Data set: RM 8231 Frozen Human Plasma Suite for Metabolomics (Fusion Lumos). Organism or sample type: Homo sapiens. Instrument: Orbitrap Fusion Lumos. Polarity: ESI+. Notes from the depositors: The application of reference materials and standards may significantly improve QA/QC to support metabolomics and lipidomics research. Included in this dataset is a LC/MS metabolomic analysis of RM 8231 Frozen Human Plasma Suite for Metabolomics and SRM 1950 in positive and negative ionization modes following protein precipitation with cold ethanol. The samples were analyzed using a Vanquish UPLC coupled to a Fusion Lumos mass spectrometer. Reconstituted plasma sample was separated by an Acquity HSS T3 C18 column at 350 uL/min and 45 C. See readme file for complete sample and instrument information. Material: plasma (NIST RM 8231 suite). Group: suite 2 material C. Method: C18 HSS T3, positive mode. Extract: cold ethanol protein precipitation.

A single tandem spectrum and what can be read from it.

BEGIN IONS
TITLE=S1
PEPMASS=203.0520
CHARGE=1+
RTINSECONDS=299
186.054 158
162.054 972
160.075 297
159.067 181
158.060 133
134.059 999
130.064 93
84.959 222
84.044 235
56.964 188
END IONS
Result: Ion formula probably C6H12NaO6+. The call may need more than this one scan. Much of the strong signal is not assigned to this ion.
